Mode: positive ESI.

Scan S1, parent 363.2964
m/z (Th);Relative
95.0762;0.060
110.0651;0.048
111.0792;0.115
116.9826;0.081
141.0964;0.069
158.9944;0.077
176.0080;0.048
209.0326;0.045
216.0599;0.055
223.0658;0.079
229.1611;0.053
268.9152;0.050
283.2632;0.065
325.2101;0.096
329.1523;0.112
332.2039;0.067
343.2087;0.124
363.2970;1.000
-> Ion formula probably C20H40N2NaO2+. Another ion of the same compound would help confirm this. Eluted at 360 s.

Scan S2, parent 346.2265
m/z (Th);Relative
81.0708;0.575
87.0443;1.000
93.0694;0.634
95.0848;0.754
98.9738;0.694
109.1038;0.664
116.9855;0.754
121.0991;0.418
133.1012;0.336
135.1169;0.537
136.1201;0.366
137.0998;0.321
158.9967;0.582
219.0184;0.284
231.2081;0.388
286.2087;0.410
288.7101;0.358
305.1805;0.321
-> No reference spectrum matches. No confident formula. Fragments with one fitting formula: 135.1169 C10H15+, 133.1012 C10H13+, 93.0694 C7H9+, 87.0443 C4H7O2+. Eluted at 362 s.

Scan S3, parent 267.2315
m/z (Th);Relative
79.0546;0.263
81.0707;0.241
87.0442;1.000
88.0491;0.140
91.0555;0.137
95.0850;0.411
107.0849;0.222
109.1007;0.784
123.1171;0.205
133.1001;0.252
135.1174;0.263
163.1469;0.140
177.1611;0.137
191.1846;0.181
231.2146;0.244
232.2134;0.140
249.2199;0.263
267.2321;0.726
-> Composition C17H31O2+; not identified further. A better scan would help confirm this. Eluted at 362 s.
Annotated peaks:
- 79.0546: C6H7+
- 81.0707: C6H9+
- 87.0442: C4H7O2+
- 95.0850: C7H11+
- 107.0849: C8H11+
- 109.1007: C8H13+
- 123.1171: C9H15+
- 133.1001: C10H13+
- 135.1174: C10H15+
- 267.2321: C17H31O2+ precursor
Candidates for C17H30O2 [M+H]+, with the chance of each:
- Hydroprene, CCOC(=O)C=C(C)C=CCC(C)CCCC(C)C (0.22)
- 3,8,13-trimethyltetradeca-2,4-dienoic acid, CC(C=CCCC(C)CCCCC(C)C)=CC(=O)O (0.03)
- other (0.75)

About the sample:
Species: Homo sapiens
Instrument: impact
Material: feces
Extract: ethanol-water (9:1)
Time: day 0
Clinical group: healthy
Method: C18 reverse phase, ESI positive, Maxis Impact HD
Data set: Malawi Legume Study
Keywords: Stool, metabolomics
